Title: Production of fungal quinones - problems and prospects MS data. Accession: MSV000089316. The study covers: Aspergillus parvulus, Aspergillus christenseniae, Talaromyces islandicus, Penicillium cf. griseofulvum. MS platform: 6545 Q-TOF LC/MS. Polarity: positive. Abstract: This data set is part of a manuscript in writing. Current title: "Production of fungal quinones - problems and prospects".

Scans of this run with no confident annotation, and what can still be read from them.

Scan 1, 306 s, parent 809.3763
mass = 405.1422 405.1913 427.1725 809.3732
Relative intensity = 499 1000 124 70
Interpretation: Tentative composition C44H57O14+. This ion alone may not settle the call.
Annotated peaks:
- 809.3732 C44H57O14+ (precursor)
- 427.1725 C24H27O7+
- 405.1913 C22H29O7+

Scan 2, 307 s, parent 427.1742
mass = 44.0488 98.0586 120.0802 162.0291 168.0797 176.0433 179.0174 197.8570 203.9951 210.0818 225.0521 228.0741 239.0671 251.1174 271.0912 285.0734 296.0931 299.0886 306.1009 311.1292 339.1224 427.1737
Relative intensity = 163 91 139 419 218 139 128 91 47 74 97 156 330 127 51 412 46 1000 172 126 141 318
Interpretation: Small ions: 120.0802 C8H10N+, 44.0488 C2H6N+.

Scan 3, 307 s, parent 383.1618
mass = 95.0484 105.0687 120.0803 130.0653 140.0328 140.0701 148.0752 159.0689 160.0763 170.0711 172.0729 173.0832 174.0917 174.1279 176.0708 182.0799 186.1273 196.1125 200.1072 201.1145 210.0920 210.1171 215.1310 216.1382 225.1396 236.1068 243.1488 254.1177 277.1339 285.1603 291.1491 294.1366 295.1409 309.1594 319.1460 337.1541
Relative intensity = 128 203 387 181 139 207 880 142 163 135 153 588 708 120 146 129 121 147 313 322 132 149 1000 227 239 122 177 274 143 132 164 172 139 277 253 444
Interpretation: Likely calcium adduct ion: CaC17H29NO6+.

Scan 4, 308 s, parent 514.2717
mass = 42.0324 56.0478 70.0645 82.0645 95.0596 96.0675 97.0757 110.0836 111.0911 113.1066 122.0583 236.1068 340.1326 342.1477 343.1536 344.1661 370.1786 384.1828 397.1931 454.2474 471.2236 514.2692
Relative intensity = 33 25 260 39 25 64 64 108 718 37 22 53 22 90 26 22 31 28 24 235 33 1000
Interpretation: Precursor loses C2H4O2 to 454.2474. Small ions: 113.1066 C6H13N2+, 111.0911 C6H11N2+, 97.0757 C5H9N2+, 82.0645 C5H8N+, 70.0645 C4H8N+. Often a marker: 70.0645 (proline immonium); isomers are possible.

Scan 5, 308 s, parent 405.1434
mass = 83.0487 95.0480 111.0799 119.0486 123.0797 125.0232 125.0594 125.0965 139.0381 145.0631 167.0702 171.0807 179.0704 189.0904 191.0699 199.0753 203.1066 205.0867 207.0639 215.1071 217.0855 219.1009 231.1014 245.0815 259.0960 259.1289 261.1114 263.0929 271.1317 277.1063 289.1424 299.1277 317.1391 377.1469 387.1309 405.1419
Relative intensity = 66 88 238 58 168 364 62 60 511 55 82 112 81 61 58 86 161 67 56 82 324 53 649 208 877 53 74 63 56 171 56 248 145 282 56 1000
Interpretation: C21H22N2NaO5+; most likely C21H22N2O5 as [M+Na]+. No structure assigned. This ion alone may not settle the call.
Annotated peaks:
- 405.1419 C21H22N2NaO5+ (precursor)
- 387.1309 C21H20N2NaO4+ (loss of H2O)
- 377.1469 C20H22N2NaO4+ (loss of CO)
- 317.1391 C18H21O5+ (loss of C3HN2Na)
- 299.1277 C18H19O4+ (loss of C3H3N2NaO)
- 289.1424 C17H21O4+ (loss of C4HN2NaO)
- 277.1063 C15H17O5+ (loss of C6H5N2Na)
- 271.1317 C17H19O3+ (loss of C4H3N2NaO2)
- 261.1114 C15H17O4+ (loss of C6H5N2NaO)
- 259.0960 C15H15O4+ (loss of C6H7N2NaO)
- 245.0815 C14H13O4+ (loss of C7H9N2NaO)
- 231.1014 C14H15O3+ (loss of C7H7N2NaO2)
- 219.1009 C13H15O3+ (loss of C8H7N2NaO2)
- 217.0855 C13H13O3+ (loss of C8H9N2NaO2)
- 215.1071 C14H15O2+ (loss of C7H7N2NaO3)
- 207.0639 C11H11O4+ (loss of C10H11N2NaO)
- 203.1066 C13H15O2+
- 199.0753 C13H11O2+
- 191.0699 C11H11O3+
- 189.0904 C12H13O2+
- 179.0704 C10H11O3+
- 171.0807 C12H11O+
- 167.0702 C9H11O3+
- 139.0381 C7H7O3+
- 125.0965 C8H13O+
- 125.0594 C7H9O2+
- 125.0232 C6H5O3+
- 123.0797 C8H11O+
- 119.0486 C8H7O+
- 111.0799 C7H11O+
- 95.0480 C6H7O+
- 83.0487 C5H7O+

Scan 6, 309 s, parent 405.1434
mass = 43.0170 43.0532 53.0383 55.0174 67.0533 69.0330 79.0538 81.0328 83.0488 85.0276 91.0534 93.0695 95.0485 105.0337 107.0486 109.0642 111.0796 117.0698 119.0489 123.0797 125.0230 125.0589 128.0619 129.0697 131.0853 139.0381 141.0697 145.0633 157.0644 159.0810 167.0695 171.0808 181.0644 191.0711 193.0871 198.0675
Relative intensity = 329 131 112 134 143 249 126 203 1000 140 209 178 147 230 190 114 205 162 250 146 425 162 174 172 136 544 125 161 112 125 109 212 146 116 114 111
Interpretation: Ranked ion formulas (unconfirmed): C17H25O11+ 0.17; C18H21N4O7+ 0.09. Small ions: 141.0697 C11H9+, 131.0853 C10H11+, 129.0697 C10H9+, 117.0698 C9H9+, 93.0695 C7H9+, 91.0534 C7H7+, 85.0276 C4H5O2+, 79.0538 C6H7+, 67.0533 C5H7+, 55.0174 C3H3O+, 53.0383 C4H5+, 43.0532 C3H7+, 43.0170 C2H3O+. Often a marker: 91.0534 (benzyl or tropylium); isomers are possible.

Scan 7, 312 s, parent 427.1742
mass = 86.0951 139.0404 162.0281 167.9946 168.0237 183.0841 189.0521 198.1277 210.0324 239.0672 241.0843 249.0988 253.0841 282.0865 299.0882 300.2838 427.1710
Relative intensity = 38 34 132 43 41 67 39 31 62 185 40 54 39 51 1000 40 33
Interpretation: [M+Na]+ of C22H28O7; a weak lead is Asteltoxin C, COc1cc(=O)oc(C=CC=CC=CC2OC3OC(C)C(C)(O)C3(C)C2O)c1C or something close to it.
Annotated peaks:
- 427.1710 C22H28NaO7+ (precursor)
- 299.0882 C15H16NaO5+ (loss of C7H12O2)
- 241.0843 C15H13O3+ (loss of C7H15NaO4)
- 239.0672 C13H12NaO3+ (loss of C9H16O4)
- 162.0281 C7H7NaO3+•
Candidates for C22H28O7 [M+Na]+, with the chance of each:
- 0.32 Asteltoxin C, COc1cc(=O)oc(C=CC=CC=CC2OC3OC(C)C(C)(O)C3(C)C2O)c1C
- 0.68 not listed

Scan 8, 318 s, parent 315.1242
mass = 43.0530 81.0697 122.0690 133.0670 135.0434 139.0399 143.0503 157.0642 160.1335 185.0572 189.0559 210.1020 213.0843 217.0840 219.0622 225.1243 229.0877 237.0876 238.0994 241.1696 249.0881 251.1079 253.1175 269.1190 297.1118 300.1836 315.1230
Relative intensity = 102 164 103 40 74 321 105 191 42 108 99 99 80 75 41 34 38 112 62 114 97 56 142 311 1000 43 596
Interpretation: C18H19O5+; most likely C18H18O5 as [M+H]+. No structure assigned.

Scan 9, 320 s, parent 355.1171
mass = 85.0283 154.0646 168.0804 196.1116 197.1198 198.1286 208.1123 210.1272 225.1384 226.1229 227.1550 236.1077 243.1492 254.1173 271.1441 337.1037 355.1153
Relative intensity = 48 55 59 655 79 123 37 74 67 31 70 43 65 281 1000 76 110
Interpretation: The ion is C18H20NaO6+. This ion alone may not settle the call. Much of the strong signal is not assigned to this ion.

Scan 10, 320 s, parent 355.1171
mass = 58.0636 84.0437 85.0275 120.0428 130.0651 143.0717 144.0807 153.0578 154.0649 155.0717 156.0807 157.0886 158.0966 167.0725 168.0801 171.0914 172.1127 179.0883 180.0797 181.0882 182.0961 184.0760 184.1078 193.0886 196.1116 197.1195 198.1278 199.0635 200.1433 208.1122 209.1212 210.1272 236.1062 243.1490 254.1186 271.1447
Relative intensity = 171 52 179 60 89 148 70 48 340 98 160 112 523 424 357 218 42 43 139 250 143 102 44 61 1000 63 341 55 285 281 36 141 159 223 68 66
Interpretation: Tentative composition C18H20NaO6+. This ion alone may not settle the call. Much of the strong signal is not assigned to this ion.

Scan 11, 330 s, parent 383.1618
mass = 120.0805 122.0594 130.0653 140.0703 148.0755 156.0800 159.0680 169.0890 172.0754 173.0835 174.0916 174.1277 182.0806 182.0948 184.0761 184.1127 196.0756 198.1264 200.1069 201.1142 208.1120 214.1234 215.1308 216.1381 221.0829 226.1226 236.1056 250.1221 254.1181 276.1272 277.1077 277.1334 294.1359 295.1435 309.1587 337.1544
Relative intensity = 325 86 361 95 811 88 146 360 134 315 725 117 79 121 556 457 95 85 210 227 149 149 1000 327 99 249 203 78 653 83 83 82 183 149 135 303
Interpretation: Likely calcium adduct ion: CaC17H29NO6+.

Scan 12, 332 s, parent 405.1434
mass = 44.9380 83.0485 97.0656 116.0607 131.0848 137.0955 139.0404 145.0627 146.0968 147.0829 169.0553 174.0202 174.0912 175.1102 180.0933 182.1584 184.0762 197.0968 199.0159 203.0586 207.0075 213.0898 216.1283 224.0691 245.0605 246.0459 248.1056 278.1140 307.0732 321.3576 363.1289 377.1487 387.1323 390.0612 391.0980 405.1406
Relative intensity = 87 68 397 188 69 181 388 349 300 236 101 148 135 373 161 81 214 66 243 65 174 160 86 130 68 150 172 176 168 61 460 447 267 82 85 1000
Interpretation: Precursor loses C2H2O to 363.1289. Small ions: 146.0968 C10H12N+, 131.0848 C10H11+.

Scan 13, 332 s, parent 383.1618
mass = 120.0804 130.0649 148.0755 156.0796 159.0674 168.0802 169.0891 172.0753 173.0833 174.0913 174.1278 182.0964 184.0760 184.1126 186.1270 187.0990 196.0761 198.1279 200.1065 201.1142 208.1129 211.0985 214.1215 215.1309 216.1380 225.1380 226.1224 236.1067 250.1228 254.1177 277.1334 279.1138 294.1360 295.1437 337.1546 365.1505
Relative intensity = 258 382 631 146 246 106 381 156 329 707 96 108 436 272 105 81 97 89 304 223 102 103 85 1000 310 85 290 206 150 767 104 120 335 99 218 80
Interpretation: Likely calcium adduct ion: CaC17H29NO6+.

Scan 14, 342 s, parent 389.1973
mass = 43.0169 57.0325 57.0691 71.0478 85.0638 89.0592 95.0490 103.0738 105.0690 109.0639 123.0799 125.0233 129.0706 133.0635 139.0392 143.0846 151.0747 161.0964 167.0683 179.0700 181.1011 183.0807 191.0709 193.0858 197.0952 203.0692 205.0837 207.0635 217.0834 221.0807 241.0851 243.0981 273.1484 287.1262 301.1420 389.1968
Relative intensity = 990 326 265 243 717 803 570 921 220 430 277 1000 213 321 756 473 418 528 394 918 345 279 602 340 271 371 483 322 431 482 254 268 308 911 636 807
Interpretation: [M+H]+ of C22H28O6; probably 7-desmethylcitreoviridin, COc1cc(=O)oc(C=CC=CC=CC=CC2(C)OC(C)C(C)(O)C2O)c1C or a near isomer.
Annotated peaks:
- 389.1968 C22H29O6+ (precursor)
- 301.1420 C18H21O4+ (loss of C4H8O2)
- 287.1262 C17H19O4+ (loss of C5H10O2)
- 273.1484 C17H21O3+ (loss of C5H8O3)
- 241.0851 C15H13O3+ (loss of C7H16O3)
- 221.0807 C12H13O4+ (loss of C10H16O2)
- 207.0635 C11H11O4+ (loss of C11H18O2)
- 203.0692 C12H11O3+ (loss of C10H18O3)
- 197.0952 C14H13O+ (loss of C8H16O5)
- 193.0858 C11H13O3+ (loss of C11H16O3)
- 183.0807 C13H11O+
- 181.1011 C14H13+
- 179.0700 C10H11O3+
- 161.0964 C11H13O+
- 151.0747 C9H11O2+
- 143.0846 C11H11+
- 139.0392 C7H7O3+
- 133.0635 C9H9O+
- 125.0233 C6H5O3+
- 123.0799 C8H11O+
- 109.0639 C7H9O+
- 105.0690 C8H9+
- 95.0490 C6H7O+
- 85.0638 C5H9O+
- 57.0691 C4H9+
- 57.0325 C3H5O+
- 43.0169 C2H3O+
Candidates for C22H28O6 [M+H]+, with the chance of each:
- 0.39 7-desmethylcitreoviridin, COc1cc(=O)oc(C=CC=CC=CC=CC2(C)OC(C)C(C)(O)C2O)c1C
- 0.08 COc1cc(=O)oc(C=CC=CC=CC(C)=CC2(C)OCC(C)(O)C2O)c1C
- 0.53 not listed

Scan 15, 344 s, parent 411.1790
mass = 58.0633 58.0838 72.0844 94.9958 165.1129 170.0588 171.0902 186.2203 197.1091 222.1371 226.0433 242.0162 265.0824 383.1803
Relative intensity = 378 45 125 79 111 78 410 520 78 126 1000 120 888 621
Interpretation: Likely 7-desmethylcitreoviridin, COc1cc(=O)oc(C=CC=CC=CC=CC2(C)OC(C)C(C)(O)C2O)c1C (C22H28O6, [M+Na]+). This ion alone may not settle the call.
Annotated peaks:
- 383.1803 C21H28NaO5+ (loss of CO)
- 265.0824 C15H14NaO3+ (loss of C7H14O3)

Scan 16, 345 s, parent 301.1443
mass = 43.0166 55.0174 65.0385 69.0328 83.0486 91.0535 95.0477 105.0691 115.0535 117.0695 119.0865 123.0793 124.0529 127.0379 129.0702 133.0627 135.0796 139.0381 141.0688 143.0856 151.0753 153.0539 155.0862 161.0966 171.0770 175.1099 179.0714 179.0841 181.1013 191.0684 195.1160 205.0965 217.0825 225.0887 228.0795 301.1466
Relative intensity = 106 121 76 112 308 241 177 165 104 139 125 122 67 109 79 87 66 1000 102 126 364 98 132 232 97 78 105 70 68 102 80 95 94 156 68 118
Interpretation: Tentative composition C18H21O4+.
Annotated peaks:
- 195.1160 C15H15+ (loss of C3H6O4)
- 181.1013 C14H13+ (loss of C4H8O4)
- 179.0841 C14H11+ (loss of C4H10O4)
- 161.0966 C11H13O+ (loss of C7H8O3)
- 153.0539 C8H9O3+ (loss of C10H12O)
- 151.0753 C9H11O2+ (loss of C9H10O2)
- 143.0856 C11H11+ (loss of C7H10O4)
- 141.0688 C11H9+ (loss of C7H12O4)
- 139.0381 C7H7O3+ (loss of C11H14O)
- 135.0796 C9H11O+ (loss of C9H10O3)
- 129.0702 C10H9+ (loss of C8H12O4)
- 127.0379 C6H7O3+ (loss of C12H14O)
- 123.0793 C8H11O+ (loss of C10H10O3)
- 117.0695 C9H9+ (loss of C9H12O4)
- 115.0535 C9H7+ (loss of C9H14O4)
- 105.0691 C8H9+ (loss of C10H12O4)
- 91.0535 C7H7+
- 83.0486 C5H7O+
- 69.0328 C4H5O+
- 65.0385 C5H5+
- 55.0174 C3H3O+
